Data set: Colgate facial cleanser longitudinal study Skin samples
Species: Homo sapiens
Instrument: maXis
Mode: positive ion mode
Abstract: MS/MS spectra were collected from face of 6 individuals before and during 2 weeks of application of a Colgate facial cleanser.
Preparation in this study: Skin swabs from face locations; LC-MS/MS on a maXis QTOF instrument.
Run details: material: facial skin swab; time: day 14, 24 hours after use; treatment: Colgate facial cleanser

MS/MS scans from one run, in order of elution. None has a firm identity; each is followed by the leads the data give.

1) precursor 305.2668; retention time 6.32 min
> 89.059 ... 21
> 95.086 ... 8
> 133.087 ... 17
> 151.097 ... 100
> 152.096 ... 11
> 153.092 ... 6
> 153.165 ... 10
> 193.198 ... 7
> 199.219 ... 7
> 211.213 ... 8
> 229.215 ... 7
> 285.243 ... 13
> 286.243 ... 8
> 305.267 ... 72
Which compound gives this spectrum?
Best ion formula, uncertain: C17H37O4+. Likely class: Organooxygen compounds. (p = 0.60).
Candidates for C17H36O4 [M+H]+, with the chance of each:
- 30% 2-[2-(2-undecoxyethoxy)ethoxy]ethanol, CCCCCCCCCCCOCCOCCOCCO
- 70% not listed

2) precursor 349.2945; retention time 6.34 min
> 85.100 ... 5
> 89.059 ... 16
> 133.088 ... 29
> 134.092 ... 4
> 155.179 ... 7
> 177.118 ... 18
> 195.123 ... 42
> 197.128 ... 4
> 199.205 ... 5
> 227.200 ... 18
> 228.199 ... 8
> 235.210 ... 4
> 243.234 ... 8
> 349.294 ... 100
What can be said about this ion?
Best ion formula, uncertain: C19H41O5+.

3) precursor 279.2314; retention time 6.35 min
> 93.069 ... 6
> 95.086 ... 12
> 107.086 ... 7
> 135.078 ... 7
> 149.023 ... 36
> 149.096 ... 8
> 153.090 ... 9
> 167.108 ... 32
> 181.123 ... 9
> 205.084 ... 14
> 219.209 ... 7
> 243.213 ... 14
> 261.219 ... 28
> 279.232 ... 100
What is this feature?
Composition C18H31O2+; not identified further. Likely class: Fatty Acyls. (p = 1.00)

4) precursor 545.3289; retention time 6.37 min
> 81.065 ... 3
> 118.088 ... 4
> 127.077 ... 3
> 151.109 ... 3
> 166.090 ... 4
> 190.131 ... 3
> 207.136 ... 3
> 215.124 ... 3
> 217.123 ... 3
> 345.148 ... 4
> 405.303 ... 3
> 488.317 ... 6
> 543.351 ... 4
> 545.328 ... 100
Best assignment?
Composition C26H50NaO10+; not identified further. This scan alone may not settle the call.

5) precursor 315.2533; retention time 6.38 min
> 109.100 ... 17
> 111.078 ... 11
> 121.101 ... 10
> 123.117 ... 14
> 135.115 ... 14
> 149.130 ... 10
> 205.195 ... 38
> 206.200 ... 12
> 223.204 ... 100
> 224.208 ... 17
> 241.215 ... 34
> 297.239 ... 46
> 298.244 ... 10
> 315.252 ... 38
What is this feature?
A weak lead: MG 15:1, C18H34O4, [M+H]+. This scan alone may not settle the call. (p = 0.54)

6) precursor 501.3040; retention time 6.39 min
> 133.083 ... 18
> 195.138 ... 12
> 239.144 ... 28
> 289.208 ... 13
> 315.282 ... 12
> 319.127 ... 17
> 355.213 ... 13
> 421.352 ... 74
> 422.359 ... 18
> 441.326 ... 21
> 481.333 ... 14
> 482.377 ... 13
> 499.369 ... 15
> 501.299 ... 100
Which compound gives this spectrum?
Composition C24H46NaO9+; not identified further. This scan alone may not settle the call. Some main peaks are unassigned, so the spectrum may be mixed.

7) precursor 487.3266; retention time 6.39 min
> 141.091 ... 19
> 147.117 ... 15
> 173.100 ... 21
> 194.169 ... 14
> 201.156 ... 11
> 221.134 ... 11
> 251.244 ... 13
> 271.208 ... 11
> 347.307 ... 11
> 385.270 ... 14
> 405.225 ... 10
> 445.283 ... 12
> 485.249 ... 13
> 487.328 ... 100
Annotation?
Low-mass fragments fit 147.117 C11H15+, 141.091 C8H13O2+.

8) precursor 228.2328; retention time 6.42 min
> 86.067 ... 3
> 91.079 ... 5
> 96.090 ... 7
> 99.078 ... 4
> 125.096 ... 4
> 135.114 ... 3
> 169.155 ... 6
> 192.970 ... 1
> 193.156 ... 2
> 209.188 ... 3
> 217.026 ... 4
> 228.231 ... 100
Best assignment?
Best ion formula, uncertain: C14H30NO+. This scan alone may not settle the call.

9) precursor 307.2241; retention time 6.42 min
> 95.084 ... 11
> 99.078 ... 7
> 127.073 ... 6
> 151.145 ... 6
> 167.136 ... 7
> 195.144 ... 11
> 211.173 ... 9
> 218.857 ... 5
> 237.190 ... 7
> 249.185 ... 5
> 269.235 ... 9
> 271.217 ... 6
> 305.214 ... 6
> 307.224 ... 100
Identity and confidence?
Best ion formula, uncertain: C19H31O3+. This scan alone may not settle the call.

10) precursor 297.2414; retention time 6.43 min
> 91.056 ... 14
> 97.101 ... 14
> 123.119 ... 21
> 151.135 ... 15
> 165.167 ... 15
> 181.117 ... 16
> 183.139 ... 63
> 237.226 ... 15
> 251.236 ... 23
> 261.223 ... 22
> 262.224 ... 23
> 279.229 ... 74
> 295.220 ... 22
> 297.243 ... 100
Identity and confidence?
Mass differences fit CH2O2 to 251.236. Composition C18H33O3+; not identified further.

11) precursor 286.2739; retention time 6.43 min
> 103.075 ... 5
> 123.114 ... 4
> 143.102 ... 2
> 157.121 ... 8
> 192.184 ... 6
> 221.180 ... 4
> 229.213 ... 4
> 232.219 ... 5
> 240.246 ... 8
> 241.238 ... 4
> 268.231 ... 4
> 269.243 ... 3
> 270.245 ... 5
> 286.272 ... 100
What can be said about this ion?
Best ion formula, uncertain: C17H36NO2+.

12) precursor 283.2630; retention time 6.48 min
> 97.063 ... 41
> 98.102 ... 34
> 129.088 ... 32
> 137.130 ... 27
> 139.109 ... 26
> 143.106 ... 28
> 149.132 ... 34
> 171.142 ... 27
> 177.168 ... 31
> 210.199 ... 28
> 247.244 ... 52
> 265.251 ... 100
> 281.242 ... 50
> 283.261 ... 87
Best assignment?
Mass differences fit 2 H2O to 247.244. Composition C18H35O2+; not identified further. Some main peaks are unassigned, so the spectrum may be mixed.

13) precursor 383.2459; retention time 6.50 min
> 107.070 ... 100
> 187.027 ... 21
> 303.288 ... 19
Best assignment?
Mass differences fit SO3 to 303.288. [M+H]+ of C18H38O6S; probably 2-(2-tetradecoxyethoxy)ethyl hydrogen sulfate, CCCCCCCCCCCCCCOCCOCCOS(=O)(=O)O or a near isomer. Likely class: Organic sulfuric acids and derivatives. (p = 0.75).
Candidates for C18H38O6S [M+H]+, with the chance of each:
- 75% 2-(2-tetradecoxyethoxy)ethyl hydrogen sulfate, CCCCCCCCCCCCCCOCCOCCOS(=O)(=O)O
- 25% not listed

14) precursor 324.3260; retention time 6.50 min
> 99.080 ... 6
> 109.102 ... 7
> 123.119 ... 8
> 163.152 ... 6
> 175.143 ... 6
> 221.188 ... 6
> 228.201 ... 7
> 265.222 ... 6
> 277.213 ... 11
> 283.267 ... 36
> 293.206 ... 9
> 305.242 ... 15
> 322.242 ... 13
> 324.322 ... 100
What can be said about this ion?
Low-mass fragments fit 109.102 C8H13+.

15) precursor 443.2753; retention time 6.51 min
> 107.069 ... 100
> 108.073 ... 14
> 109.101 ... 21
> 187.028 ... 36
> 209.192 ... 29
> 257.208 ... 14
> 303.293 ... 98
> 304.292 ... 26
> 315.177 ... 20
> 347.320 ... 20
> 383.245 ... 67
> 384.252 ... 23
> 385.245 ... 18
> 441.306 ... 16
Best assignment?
Low-mass fragments fit 109.101 C8H13+, 107.069 C4H11O3+.

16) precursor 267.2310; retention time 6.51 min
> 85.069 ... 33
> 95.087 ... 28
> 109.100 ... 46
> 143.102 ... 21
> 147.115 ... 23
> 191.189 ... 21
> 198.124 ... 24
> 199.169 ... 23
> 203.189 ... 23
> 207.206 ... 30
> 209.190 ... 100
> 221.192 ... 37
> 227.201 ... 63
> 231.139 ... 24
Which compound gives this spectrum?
Mass differences fit C5H8 to 199.169. Composition C17H31O2+; not identified further. May be an in-source fragment. Some main peaks are unassigned, so the spectrum may be mixed.

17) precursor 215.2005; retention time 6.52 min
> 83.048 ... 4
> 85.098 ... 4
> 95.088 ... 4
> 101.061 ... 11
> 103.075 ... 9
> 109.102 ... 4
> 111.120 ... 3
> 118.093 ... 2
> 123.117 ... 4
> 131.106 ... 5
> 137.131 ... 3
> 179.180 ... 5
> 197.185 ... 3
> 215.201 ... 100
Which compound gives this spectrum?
Mass differences fit 2 H2O to 179.180. Composition C13H27O2+; not identified further. This scan alone may not settle the call.

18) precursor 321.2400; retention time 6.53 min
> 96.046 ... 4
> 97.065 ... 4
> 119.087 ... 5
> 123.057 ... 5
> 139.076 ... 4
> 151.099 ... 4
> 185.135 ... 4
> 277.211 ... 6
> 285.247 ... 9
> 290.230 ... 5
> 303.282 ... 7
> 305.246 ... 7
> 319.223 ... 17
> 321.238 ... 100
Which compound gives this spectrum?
Low-mass fragments fit 119.087 C9H11+.

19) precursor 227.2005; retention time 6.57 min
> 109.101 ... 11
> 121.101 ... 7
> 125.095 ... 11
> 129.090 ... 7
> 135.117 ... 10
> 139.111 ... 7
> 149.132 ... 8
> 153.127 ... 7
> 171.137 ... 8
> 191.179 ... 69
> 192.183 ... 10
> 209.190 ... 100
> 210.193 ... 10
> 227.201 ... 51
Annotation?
Mass differences fit H2O to 209.190, 2 H2O to 191.179. Tentatively delta-Tetradecalactone, CCCCCCCCCC1CCCC(=O)O1 or a related isomer (C14H26O2, [M+H]+). Likely class: Lactones. (p = 0.51).
Candidates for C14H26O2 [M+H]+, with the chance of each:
- 36% delta-Tetradecalactone, CCCCCCCCCC1CCCC(=O)O1
- 7% gamma-Tetradecalactone, CCCCCCCCCCC1CCC(=O)O1
- 4% 8-heptyloxocan-2-one, CCCCCCCC1CCCCCC(=O)O1
- 53% not listed

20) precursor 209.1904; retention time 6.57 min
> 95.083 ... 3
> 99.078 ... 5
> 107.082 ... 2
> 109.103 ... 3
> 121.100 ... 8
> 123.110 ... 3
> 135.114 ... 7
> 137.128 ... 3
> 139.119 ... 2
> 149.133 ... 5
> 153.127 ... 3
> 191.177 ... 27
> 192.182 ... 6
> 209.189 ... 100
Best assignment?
Composition C14H25O+; not identified further. This scan alone may not settle the call.

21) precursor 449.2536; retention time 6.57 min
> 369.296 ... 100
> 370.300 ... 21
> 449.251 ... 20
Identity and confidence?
Mass differences fit SO3 to 369.296. [M+Na]+ of C20H42O7S; probably 2-[2-(2-tetradecoxyethoxy)ethoxy]ethyl hydrogen sulfate, CCCCCCCCCCCCCCOCCOCCOCCOS(=O)(=O)O or a near isomer. Likely class: Organic sulfuric acids and derivatives. (p = 0.79).
Candidates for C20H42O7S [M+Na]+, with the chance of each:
- 79% 2-[2-(2-tetradecoxyethoxy)ethoxy]ethyl hydrogen sulfate, CCCCCCCCCCCCCCOCCOCCOCCOS(=O)(=O)O
- 21% not listed

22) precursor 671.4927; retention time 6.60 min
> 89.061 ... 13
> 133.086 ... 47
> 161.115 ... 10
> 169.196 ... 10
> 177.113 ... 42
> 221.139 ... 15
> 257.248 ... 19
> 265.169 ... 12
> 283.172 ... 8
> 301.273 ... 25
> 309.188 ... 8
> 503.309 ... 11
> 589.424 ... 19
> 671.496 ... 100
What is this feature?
C34H71O12+; most likely C34H70O12 as [M+H]+. No structure assigned. Likely class: Organooxygen compounds. (p = 0.82).
Candidates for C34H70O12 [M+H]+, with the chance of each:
- 48% CCCCCCCCCCCCOCCOCCOCCOCCOCCOCCOCCOCCOCCOCCOCCO
- 8% CCCCCCCCCOCCOCCOCCOCCOCCOCCOCCOCCOCCOCCOCCOCCC
- 3% CCCCCCCOCCOCCOCCOCCOCCOCCOCCOCCOCCOCCOCCOCCCCC
- 41% not listed

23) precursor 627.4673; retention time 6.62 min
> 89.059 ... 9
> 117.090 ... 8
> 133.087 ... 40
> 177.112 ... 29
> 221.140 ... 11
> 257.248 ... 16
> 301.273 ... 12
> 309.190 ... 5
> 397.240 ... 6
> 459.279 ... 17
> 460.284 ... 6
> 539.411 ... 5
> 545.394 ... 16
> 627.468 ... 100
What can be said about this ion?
C32H67O11+; most likely C32H66O11 as [M+H]+. No structure assigned. Likely class: Organooxygen compounds. (p = 0.89).
Candidates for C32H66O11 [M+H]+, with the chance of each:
- 38% CCCCCCCCCCCCOCCOCCOCCOCCOCCOCCOCCOCCOCCOCCO
- 62% not listed

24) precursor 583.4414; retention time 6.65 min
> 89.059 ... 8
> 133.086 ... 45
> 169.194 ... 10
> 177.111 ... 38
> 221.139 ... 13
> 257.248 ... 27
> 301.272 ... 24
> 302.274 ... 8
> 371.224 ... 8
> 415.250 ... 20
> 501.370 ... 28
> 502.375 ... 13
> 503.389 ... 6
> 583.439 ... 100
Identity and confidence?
Tentatively Polidocanol, CCCCCCCCCCCCOCCOCCOCCOCCOCCOCCOCCOCCOCCO or a related isomer (C30H62O10, [M+H]+). Likely class: Organooxygen compounds. (p = 0.56).
Candidates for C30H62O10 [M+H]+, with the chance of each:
- 56% Polidocanol, CCCCCCCCCCCCOCCOCCOCCOCCOCCOCCOCCOCCOCCO
- 44% not listed

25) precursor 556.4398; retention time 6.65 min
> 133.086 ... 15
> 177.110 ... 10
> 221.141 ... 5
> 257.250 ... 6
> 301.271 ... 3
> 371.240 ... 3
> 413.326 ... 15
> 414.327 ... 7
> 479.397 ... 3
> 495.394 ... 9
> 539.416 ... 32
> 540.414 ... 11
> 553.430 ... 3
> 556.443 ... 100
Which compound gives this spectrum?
Mass differences fit NH3 to 539.416. Best ion formula, uncertain: C28H62NO9+. (p = 0.90)

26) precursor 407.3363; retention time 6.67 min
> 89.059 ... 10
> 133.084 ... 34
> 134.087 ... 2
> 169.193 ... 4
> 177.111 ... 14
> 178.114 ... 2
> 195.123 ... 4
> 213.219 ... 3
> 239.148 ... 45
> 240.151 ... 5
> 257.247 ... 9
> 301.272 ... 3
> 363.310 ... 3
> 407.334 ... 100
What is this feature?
Tentatively Laureth-5, CCCCCCCCCCCCOCCOCCOCCOCCOCCO or a related isomer (C22H46O6, [M+H]+). Likely class: Organooxygen compounds. (p = 0.66).
Candidates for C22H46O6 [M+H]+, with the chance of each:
- 66% Laureth-5, CCCCCCCCCCCCOCCOCCOCCOCCOCCO
- 4% CCCCCCCCCC(C)COCCOCCOCCOCCOCCO
- 3% CCCCCCCC(C)CCCOCCOCCOCCOCCOCCO
- 3% CCCCCCCCC(C)CCOCCOCCOCCOCCOCCO
- 3% CCCCCCC(C)CCCCOCCOCCOCCOCCOCCO
- 21% not listed

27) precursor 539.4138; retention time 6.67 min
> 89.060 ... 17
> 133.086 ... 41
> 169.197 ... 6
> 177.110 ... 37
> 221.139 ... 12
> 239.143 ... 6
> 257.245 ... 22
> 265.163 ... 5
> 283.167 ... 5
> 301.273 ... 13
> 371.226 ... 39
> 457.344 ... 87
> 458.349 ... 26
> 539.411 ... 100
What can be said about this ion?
C28H59O9+; most likely C28H58O9 as [M+H]+. No structure assigned. Likely class: Organooxygen compounds. (p = 0.98).
Candidates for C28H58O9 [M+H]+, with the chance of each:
- 34% Octaethylene glycol monododecyl ether, CCCCCCCCCCCCOCCOCCOCCOCCOCCOCCOCCOCCO
- 66% not listed

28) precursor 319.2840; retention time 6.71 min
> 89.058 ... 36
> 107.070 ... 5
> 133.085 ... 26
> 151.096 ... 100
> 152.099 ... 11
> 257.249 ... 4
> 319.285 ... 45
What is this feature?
C18H39O4+; most likely C18H38O4 as [M+H]+. No structure assigned. Likely class: Organooxygen compounds. (p = 0.98).
Candidates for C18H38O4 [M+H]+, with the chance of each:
- 30% Triethylene Glycol Monododecyl Ether, CCCCCCCCCCCCOCCOCCOCCO
- 70% not listed

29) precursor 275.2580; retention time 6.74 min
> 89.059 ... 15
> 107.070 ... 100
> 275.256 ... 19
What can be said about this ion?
[M+H]+ of C16H34O3; probably 2-(2-dodecoxyethoxy)ethanol, CCCCCCCCCCCCOCCOCCO or a near isomer. Likely class: Organooxygen compounds. (p = 0.79).
Candidates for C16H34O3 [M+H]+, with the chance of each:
- 79% 2-(2-dodecoxyethoxy)ethanol, CCCCCCCCCCCCOCCOCCO
- 21% not listed
